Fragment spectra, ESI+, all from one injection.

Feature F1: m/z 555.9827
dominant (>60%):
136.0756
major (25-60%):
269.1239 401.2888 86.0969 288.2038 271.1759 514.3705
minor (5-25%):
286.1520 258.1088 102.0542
Fragments with one fitting formula: 136.0756 C8H10NO+, 86.0969 C5H12N+. Often a marker: 136.0756 (tyrosine immonium), 86.0969 (leucine or isoleucine immonium); isomers are possible. No formula scored well. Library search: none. Elutes at 5.0 min.

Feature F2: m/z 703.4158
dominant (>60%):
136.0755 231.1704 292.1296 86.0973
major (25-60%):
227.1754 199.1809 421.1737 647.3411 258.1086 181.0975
No formula scored well. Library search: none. Elutes at 5.1 min.

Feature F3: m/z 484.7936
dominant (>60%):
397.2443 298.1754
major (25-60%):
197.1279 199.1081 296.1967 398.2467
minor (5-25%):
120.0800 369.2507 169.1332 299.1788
No formula scored well. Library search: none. Elutes at 4.9 min.

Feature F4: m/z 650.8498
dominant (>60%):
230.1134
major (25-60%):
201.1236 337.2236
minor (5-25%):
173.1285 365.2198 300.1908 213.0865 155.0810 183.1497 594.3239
Fragments with one fitting formula: 173.1285 C8H17N2O2+. No formula scored well. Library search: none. Elutes at 4.6 min.

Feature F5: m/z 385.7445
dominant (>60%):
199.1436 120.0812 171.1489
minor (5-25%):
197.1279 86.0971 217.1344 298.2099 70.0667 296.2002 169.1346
Fragments with one fitting formula: 120.0812 C8H10N+, 86.0971 C5H12N+. Often a marker: 120.0812 (phenylalanine immonium), 86.0971 (leucine or isoleucine immonium); isomers are possible. No formula scored well. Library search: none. Elutes at 4.8 min.

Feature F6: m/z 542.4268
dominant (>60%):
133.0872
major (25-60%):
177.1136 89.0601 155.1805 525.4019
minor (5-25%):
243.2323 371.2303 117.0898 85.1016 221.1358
Ion formula probably C27H60NO9+. The call may need more than this one scan. Elutes at 7.5 min.

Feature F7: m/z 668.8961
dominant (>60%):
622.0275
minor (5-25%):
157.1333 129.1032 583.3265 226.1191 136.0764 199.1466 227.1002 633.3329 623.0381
Fragments with one fitting formula: 136.0764 C8H10NO+. Often a marker: 136.0764 (tyrosine immonium); isomers are possible. No formula scored well. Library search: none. Elutes at 5.0 min.

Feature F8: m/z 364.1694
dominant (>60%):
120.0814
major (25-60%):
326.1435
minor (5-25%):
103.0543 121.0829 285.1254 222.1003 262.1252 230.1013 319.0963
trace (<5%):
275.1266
Fragments with one fitting formula: 120.0814 C8H10N+, 103.0543 C8H7+. Often a marker: 120.0814 (phenylalanine immonium); isomers are possible. No formula scored well. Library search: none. Elutes at 5.0 min.

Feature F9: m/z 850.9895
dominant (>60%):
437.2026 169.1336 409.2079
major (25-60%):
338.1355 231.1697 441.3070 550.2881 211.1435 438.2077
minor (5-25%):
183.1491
Fragments with one fitting formula: 169.1336 C9H17N2O+. No formula scored well. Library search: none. Elutes at 5.1 min.

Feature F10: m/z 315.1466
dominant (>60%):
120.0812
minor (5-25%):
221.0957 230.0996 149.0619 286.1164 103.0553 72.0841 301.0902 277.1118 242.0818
Fragments with one fitting formula: 120.0812 C8H10N+. Often a marker: 120.0812 (phenylalanine immonium); isomers are possible. No formula scored well. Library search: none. Elutes at 4.6 min.

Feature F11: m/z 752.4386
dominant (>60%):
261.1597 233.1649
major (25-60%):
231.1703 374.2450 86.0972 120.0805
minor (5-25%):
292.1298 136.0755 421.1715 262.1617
Fragments with one fitting formula: 120.0805 C8H10N+. Often a marker: 120.0805 (phenylalanine immonium); isomers are possible. No formula scored well. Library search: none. Elutes at 5.3 min.

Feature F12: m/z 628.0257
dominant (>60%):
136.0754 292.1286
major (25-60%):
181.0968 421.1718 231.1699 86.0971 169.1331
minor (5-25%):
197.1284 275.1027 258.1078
Fragments with one fitting formula: 86.0971 C5H12N+. Often a marker: 86.0971 (leucine or isoleucine immonium); isomers are possible. No formula scored well. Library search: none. Elutes at 4.9 min.

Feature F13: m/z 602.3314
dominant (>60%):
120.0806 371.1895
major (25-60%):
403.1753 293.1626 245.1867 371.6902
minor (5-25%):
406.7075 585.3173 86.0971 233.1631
Fragments with one fitting formula: 120.0806 C8H10N+, 86.0971 C5H12N+. Often a marker: 120.0806 (phenylalanine immonium), 86.0971 (leucine or isoleucine immonium); isomers are possible. No formula scored well. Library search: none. Elutes at 4.7 min.

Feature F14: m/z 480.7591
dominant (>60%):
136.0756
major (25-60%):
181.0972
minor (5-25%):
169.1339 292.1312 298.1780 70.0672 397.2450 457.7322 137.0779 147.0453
Fragments with one fitting formula: 169.1339 C9H17N2O+, 136.0756 C8H10NO+. Often a marker: 136.0756 (tyrosine immonium); isomers are possible. No formula scored well. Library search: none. Elutes at 4.9 min.

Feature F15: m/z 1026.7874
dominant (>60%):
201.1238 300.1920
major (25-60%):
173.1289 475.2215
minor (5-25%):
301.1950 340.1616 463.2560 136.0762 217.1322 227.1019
Fragments with one fitting formula: 173.1289 C8H17N2O2+, 136.0762 C8H10NO+. Often a marker: 136.0762 (tyrosine immonium); isomers are possible. No formula scored well. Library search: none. Elutes at 5.3 min.

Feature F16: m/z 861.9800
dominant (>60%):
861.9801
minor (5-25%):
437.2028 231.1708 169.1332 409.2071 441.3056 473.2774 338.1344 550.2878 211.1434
No formula scored well. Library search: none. Elutes at 5.1 min.

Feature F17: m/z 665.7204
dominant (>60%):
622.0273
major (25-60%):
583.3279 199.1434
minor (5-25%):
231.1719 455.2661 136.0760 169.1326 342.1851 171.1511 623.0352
Fragments with one fitting formula: 136.0760 C8H10NO+. Often a marker: 136.0760 (tyrosine immonium); isomers are possible. No formula scored well. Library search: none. Elutes at 5.0 min.

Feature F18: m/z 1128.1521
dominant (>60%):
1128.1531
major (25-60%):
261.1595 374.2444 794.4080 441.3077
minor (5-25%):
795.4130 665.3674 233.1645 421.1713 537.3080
No formula scored well. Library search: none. Elutes at 5.3 min.

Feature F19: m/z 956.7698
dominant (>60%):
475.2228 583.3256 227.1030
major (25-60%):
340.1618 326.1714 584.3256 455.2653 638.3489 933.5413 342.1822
Ion formula probably C62H102NO6+. Much of the strong signal is not assigned to this ion. Elutes at 5.4 min.

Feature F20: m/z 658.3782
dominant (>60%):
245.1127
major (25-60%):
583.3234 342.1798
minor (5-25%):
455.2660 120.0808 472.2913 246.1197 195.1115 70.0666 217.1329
Fragments with one fitting formula: 120.0808 C8H10N+. Often a marker: 120.0808 (phenylalanine immonium); isomers are possible. No formula scored well. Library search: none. Elutes at 5.0 min.

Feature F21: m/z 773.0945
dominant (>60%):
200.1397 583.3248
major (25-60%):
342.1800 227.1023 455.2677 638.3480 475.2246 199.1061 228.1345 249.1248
No formula scored well. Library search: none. Elutes at 5.2 min.

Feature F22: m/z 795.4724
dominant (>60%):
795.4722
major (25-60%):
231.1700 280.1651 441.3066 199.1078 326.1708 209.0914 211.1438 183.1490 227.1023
No formula scored well. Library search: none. Elutes at 4.9 min.

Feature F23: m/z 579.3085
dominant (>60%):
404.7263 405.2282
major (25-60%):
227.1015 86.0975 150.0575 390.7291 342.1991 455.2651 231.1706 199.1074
No formula scored well. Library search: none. Elutes at 4.6 min.

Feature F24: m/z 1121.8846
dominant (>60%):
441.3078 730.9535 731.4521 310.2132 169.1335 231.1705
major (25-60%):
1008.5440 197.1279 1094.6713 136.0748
No formula scored well. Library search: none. Elutes at 5.3 min.

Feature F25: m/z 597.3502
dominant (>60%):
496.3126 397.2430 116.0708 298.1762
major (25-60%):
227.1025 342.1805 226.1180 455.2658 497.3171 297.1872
Fragments with one fitting formula: 116.0708 C5H10NO2+. No formula scored well. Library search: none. Elutes at 4.7 min.

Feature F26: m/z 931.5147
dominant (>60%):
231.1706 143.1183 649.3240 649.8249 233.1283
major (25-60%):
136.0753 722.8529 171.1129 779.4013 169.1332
Fragments with one fitting formula: 171.1129 C8H15N2O2+, 143.1183 C7H15N2O+. No formula scored well. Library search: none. Elutes at 5.4 min.

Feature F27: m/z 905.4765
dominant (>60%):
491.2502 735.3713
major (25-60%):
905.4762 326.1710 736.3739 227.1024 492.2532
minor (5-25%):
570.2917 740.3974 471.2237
[M+H]+ of C46H64N8O11; probably CC(NC(=O)C(N)C(C)C)C(=O)N1CCCC1C(=O)NC(Cc1ccccc1)C(=O)N1CCCC1C(=O)NC(CCC(=O)O)C(=O)NC(C(=O)NC(Cc1ccccc1)C(=O)O)C(C)C or a near isomer. Likely class: Carboxylic acids and derivatives. Elutes at 4.6 min.
Peak formulas, by exact mass: 227.1024 C10H15N2O4+; 326.1710 C15H24N3O5+; 740.3974 C37H54N7O9+; 905.4762 precursor
Candidates for C46H64N8O11 [M+H]+, with the chance of each: CC(NC(=O)C(N)C(C)C)C(=O)N1CCCC1C(=O)NC(Cc1ccccc1)C(=O)N1CCCC1C(=O)NC(CCC(=O)O)C(=O)NC(C(=O)NC(Cc1ccccc1)C(=O)O)C(C)C, p=78%; none of these, p=22%

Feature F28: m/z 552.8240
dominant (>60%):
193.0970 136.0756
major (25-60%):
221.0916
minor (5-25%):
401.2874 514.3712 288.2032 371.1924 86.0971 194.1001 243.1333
Fragments with one fitting formula: 136.0756 C8H10NO+, 86.0971 C5H12N+. Often a marker: 136.0756 (tyrosine immonium), 86.0971 (leucine or isoleucine immonium); isomers are possible. No formula scored well. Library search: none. Elutes at 4.7 min.

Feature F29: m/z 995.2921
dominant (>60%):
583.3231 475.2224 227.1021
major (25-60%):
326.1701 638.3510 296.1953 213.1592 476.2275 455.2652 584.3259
No formula scored well. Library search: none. Elutes at 5.3 min.

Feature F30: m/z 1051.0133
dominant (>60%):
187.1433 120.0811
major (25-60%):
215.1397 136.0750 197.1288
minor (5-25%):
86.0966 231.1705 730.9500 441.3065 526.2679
Fragments with one fitting formula: 120.0811 C8H10N+, 86.0966 C5H12N+. Often a marker: 120.0811 (phenylalanine immonium), 86.0966 (leucine or isoleucine immonium); isomers are possible. No formula scored well. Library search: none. Elutes at 5.8 min.

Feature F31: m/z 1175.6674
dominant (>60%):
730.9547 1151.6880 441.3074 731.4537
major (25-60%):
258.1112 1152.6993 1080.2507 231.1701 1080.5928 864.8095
No formula scored well. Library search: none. Elutes at 5.1 min.

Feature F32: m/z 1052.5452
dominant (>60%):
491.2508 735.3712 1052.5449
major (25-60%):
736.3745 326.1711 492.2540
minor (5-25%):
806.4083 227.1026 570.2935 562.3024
Tentatively CC(NC(=O)C(NC(=O)C(N)Cc1ccccc1)C(C)C)C(=O)N1CCCC1C(=O)NC(Cc1ccccc1)C(=O)N1CCCC1C(=O)NC(CCC(=O)O)C(=O)NC(C(=O)NC(Cc1ccccc1)C(=O)O)C(C)C or a related isomer (C55H73N9O12, [M+H]+). Likely class: Carboxylic acids and derivatives. Elutes at 4.9 min.
Peak formulas, by exact mass: 227.1026 C10H15N2O4+; 326.1711 C15H24N3O5+; 1052.5449 precursor
Candidates for C55H73N9O12 [M+H]+, with the chance of each: CC(NC(=O)C(NC(=O)C(N)Cc1ccccc1)C(C)C)C(=O)N1CCCC1C(=O)NC(Cc1ccccc1)C(=O)N1CCCC1C(=O)NC(CCC(=O)O)C(=O)NC(C(=O)NC(Cc1ccccc1)C(=O)O)C(C)C, p=67%; none of these, p=33%

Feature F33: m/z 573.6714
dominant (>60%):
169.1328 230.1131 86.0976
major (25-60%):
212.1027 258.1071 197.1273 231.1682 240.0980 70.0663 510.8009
No formula scored well. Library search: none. Elutes at 4.8 min.

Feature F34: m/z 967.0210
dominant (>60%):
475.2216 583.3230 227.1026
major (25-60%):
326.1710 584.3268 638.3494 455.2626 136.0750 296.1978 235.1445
No formula scored well. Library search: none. Elutes at 5.2 min.

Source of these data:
Source given for the study: food fermentation metagenome
Mass spectrometer: maXis
Preparation in this study: Standard ethanol extraction of foods; C18 reversed-phase UHPLC on Bruker maXis Impact QTOF, positive polarity data-dependent MS/MS.
Run details: method: C18 RP-UHPLC, positive mode, maXis Impact; food item: havarti cheese; material: havarti cheese; extract: ethanol
Dataset: GFOP - Food - Plate6 chocolate tea egg
